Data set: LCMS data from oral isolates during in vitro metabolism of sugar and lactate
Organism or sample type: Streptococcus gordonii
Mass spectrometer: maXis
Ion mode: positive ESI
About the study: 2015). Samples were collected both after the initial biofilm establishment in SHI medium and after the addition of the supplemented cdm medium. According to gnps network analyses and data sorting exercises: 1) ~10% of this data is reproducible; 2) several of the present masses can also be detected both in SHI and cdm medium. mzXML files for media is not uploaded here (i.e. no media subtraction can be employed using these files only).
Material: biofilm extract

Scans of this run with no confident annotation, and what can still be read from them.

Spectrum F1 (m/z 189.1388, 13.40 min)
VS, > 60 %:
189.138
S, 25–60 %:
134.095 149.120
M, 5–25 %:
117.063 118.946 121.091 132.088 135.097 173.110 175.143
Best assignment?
The ion is C12H17N2+. A better scan would help confirm this.

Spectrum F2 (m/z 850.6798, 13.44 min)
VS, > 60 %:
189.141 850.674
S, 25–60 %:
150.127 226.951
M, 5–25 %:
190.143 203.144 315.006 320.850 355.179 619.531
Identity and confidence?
Ion formula probably C48H93NNaO9+. Another ion of the same compound would help confirm this. Much of the strong signal is not assigned to this ion.

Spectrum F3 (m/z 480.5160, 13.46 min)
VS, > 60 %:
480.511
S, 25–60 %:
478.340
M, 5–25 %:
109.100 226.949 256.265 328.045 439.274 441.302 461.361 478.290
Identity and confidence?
Ion formula probably C32H66NO+. A better scan would help confirm this.

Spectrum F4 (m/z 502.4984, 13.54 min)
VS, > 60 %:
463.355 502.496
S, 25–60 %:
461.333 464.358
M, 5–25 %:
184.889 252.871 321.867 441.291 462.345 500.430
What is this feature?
Ion formula probably C32H65NNaO+. Another ion of the same compound would help confirm this. Much of the strong signal is not assigned to this ion.

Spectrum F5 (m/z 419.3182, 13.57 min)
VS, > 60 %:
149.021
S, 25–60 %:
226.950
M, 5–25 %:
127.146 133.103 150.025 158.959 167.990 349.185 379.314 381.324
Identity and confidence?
Ion formula probably C26H43O4+. Much of the strong signal is not assigned to this ion.

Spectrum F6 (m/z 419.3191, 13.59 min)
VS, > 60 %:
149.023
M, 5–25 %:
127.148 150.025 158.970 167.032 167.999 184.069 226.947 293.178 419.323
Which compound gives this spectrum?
C26H43O4+; most likely C26H42O4 as [M+H]+. No structure assigned. A better scan would help confirm this. (p = 0.81).
Peaks:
  167.032: C8H7O4+
  149.023: C8H5O3+
  127.148: C9H19+

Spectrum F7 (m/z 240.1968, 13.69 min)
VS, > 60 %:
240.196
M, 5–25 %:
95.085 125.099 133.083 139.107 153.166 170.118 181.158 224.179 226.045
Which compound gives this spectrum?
Ion formula probably C14H26NO2+. A better scan would help confirm this.

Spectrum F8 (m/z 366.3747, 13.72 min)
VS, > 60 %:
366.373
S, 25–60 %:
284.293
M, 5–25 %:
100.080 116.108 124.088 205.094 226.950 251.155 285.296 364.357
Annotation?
C24H48NO+; most likely C24H47NO as [M+H]+. No structure assigned. (p = 0.72).
Peaks:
  366.373: C24H48NO+ (precursor)
  284.293: C18H38NO+ loss of C6H10
  116.108: C6H14NO+

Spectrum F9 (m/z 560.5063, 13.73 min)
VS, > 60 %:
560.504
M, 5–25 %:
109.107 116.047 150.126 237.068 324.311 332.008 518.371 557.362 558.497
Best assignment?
The ion is C34H67NNaO3+. Another ion of the same compound would help confirm this.

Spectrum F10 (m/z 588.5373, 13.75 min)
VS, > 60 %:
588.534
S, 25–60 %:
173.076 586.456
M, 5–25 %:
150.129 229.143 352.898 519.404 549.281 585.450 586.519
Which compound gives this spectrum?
Ion formula probably C36H71NNaO3+. Another ion of the same compound would help confirm this.

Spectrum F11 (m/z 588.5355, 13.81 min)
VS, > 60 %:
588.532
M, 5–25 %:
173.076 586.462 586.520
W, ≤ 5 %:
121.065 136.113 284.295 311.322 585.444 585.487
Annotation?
Ion formula probably C36H71NNaO3+. Another ion of the same compound would help confirm this.

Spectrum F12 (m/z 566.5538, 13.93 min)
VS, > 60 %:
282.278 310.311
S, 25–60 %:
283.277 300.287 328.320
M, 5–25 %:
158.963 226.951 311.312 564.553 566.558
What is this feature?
Ion formula probably C36H72NO3+. (p = 0.77).
Peaks:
  328.320: C20H42NO2+
  310.311: C20H40NO+
  300.287: C18H38NO2+
  282.278: C18H36NO+

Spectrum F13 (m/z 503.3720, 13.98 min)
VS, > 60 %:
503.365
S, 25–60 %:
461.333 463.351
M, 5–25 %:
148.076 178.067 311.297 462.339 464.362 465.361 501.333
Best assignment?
Candidate ion formulas, none certain: C26H51N2O7+ 0.09.

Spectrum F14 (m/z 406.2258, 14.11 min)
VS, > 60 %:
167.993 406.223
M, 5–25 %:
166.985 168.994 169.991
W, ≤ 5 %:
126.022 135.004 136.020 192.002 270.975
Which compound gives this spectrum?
Ion formula probably C23H36NOS2+. (p = 0.50).
Candidates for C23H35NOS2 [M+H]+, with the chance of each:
  CCCCCCCCCCCCCCCC(=O)Sc1nc2ccccc2s1 (in silico): 15%
  none of these: 85%
Peaks:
  406.223: C23H36NOS2+ (precursor)
  167.993: C7H6NS2+

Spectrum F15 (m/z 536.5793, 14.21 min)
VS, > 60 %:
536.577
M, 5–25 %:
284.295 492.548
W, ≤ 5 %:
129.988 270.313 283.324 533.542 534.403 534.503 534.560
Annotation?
Ion formula probably C36H74NO+.

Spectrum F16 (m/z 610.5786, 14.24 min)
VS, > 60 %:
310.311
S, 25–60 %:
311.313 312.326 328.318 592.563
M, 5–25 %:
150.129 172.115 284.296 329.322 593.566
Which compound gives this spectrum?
C38H76NO4+; most likely C38H75NO4 as [M+H]+. No structure assigned. Class: Sphingolipids. (p = 0.83).
Peaks:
  592.563: C38H74NO3+ loss of H2O
  328.318: C20H42NO2+
  312.326: C20H42NO+
  310.311: C20H40NO+
  284.296: C18H38NO+
  150.129: C10H16N+

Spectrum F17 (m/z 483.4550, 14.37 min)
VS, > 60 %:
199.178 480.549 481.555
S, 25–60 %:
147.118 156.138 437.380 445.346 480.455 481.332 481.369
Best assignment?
The ion is C29H59N2O3+. A better scan would help confirm this. Much of the strong signal is not assigned to this ion.

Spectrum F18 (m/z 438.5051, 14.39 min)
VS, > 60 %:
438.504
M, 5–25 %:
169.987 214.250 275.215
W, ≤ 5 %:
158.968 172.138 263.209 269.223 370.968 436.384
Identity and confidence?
Ion formula probably C30H64N+. A better scan would help confirm this.

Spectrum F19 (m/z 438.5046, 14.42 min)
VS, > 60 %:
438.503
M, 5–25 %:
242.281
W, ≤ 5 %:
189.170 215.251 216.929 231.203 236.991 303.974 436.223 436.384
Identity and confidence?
Ion formula probably C30H64N+. A better scan would help confirm this.

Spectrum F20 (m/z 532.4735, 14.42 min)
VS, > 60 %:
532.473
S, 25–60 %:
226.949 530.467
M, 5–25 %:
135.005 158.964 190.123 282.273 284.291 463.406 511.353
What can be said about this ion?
Ion formula probably C32H63NNaO3+. Another ion of the same compound would help confirm this.

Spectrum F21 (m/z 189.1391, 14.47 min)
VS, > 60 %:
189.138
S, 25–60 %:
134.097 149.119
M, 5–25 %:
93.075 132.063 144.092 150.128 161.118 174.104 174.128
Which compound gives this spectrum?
C12H17N2+; most likely C12H16N2 as [M+H]+. No structure assigned. (p = 0.87).
Candidates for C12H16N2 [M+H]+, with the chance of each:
  Ipidacrine, Nc1c2c(nc3c1CCC3)CCCC2: 25%
  2-(2,3,5,6-tetramethylanilino)acetonitrile, Cc1cc(C)c(C)c(NCC#N)c1C: 4%
  2-(N,2,3,6-tetramethylanilino)acetonitrile, Cc1ccc(C)c(N(C)CC#N)c1C: 3%
  none of these: 68%
Peaks:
  189.138: C12H17N2+ (precursor)
  150.128: C10H16N+ loss of C2HN
  134.097: C9H12N+ loss of C3H5N

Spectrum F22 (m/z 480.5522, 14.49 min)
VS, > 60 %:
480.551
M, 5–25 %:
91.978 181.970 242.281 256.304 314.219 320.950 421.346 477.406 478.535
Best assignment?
Ion formula probably C33H70N+.

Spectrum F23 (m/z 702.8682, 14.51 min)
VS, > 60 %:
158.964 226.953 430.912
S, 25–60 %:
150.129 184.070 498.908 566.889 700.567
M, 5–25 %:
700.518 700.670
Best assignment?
Small ions: 150.129 C10H16N+.
